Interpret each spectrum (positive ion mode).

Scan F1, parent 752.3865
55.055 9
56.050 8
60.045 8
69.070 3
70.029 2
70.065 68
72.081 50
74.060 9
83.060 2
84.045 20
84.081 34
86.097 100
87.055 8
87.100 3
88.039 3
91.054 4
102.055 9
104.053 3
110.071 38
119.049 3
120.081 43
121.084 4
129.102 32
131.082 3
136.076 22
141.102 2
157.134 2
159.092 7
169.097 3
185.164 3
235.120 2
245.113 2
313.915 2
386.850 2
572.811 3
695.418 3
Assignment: Candidate ion formulas, none certain: C39H54N5O10+, score 0.11. By mass alone: 136.076 C8H10NO+, 129.102 C6H13N2O+, 120.081 C8H10N+, 110.071 C5H8N3+, 86.097 C5H12N+, 84.081 C5H10N+, 72.081 C4H10N+, 70.065 C4H8N+. Possible markers: 136.076 (tyrosine immonium), 120.081 (phenylalanine immonium), 110.071 (histidine immonium). tR 4.4 min.

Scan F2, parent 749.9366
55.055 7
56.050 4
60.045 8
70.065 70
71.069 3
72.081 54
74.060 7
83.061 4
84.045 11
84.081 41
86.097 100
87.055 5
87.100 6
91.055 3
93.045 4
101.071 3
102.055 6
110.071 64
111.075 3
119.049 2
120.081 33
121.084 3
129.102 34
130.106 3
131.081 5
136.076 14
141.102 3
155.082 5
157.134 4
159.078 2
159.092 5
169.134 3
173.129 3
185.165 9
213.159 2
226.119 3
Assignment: By mass alone: 136.076 C8H10NO+, 129.102 C6H13N2O+, 120.081 C8H10N+, 110.071 C5H8N3+, 86.097 C5H12N+, 84.081 C5H10N+, 72.081 C4H10N+, 70.065 C4H8N+. Possible markers: 120.081 (phenylalanine immonium), 110.071 (histidine immonium), 86.097 (leucine or isoleucine immonium). tR 4.4 min.

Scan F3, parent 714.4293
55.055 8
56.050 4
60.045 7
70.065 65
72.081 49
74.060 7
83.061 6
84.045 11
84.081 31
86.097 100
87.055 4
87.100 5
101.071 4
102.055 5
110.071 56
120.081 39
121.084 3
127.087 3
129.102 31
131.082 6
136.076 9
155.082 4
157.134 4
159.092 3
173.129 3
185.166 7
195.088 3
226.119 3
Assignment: Candidate ion formulas, none certain: C34H60N5O11+, score 0.44. By mass alone: 129.102 C6H13N2O+, 120.081 C8H10N+, 110.071 C5H8N3+, 86.097 C5H12N+, 84.081 C5H10N+, 84.045 C4H6NO+, 72.081 C4H10N+, 70.065 C4H8N+. Possible markers: 120.081 (phenylalanine immonium), 110.071 (histidine immonium), 86.097 (leucine or isoleucine immonium). tR 4.4 min.

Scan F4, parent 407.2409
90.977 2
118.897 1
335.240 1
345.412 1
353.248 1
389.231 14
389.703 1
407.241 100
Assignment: Ion formula probably C21H36NaO6+. Estimated probability 0.72. tR 4.5 min.
Structure candidates for C21H36O6 [M+Na]+, most likely first: dihydrostemphyloxin I, CCC(CO)C1C(C)(O)C(=O)C2CC(C)(O)CC(C)C2C1(C)C(=O)CCO, p=0.16 | CCC(C)C1C(C)(O)C(=O)C2CC(O)(CO)CC(C)C2C1(C)C(=O)CCO, p=0.04 | none of these, p=0.80

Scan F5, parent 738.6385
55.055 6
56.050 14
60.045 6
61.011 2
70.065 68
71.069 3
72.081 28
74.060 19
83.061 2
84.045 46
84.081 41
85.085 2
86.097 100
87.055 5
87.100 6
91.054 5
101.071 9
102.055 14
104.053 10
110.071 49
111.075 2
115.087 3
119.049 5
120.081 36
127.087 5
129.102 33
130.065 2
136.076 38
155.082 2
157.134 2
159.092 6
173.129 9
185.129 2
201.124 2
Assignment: Candidate ion formulas, none certain: C43H84N3O6+, score 0.11. By mass alone: 136.076 C8H10NO+, 129.102 C6H13N2O+, 120.081 C8H10N+, 110.071 C5H8N3+, 86.097 C5H12N+, 84.081 C5H10N+, 84.045 C4H6NO+, 70.065 C4H8N+. Possible markers: 136.076 (tyrosine immonium), 120.081 (phenylalanine immonium), 110.071 (histidine immonium). tR 4.5 min.

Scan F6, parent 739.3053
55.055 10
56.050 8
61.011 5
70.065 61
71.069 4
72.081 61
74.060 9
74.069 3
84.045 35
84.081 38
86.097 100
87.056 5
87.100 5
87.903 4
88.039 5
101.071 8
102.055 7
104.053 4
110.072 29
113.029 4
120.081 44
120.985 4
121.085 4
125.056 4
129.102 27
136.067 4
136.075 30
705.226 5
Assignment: By mass alone: 129.102 C6H13N2O+, 120.081 C8H10N+, 110.072 C5H8N3+, 86.097 C5H12N+, 84.081 C5H10N+, 84.045 C4H6NO+, 72.081 C4H10N+, 70.065 C4H8N+. Possible markers: 120.081 (phenylalanine immonium), 110.072 (histidine immonium), 86.097 (leucine or isoleucine immonium). tR 4.8 min.

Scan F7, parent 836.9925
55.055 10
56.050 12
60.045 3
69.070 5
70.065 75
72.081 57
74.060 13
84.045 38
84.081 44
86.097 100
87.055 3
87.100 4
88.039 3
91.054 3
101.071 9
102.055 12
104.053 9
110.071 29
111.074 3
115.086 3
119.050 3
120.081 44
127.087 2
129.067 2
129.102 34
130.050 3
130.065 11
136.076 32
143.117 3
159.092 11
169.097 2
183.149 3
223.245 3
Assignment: By mass alone: 136.076 C8H10NO+, 129.102 C6H13N2O+, 120.081 C8H10N+, 86.097 C5H12N+, 84.081 C5H10N+, 84.045 C4H6NO+, 72.081 C4H10N+, 70.065 C4H8N+. Possible markers: 136.076 (tyrosine immonium), 120.081 (phenylalanine immonium), 86.097 (leucine or isoleucine immonium). tR 4.8 min.

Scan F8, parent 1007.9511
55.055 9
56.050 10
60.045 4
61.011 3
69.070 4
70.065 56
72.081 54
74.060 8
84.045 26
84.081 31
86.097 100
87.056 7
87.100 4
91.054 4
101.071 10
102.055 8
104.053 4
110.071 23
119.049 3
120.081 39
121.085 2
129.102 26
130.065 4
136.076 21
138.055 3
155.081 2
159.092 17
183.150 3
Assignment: By mass alone: 129.102 C6H13N2O+, 120.081 C8H10N+, 110.071 C5H8N3+, 86.097 C5H12N+, 84.081 C5H10N+, 84.045 C4H6NO+, 72.081 C4H10N+, 70.065 C4H8N+. Possible markers: 120.081 (phenylalanine immonium), 110.071 (histidine immonium), 86.097 (leucine or isoleucine immonium). tR 4.8 min.
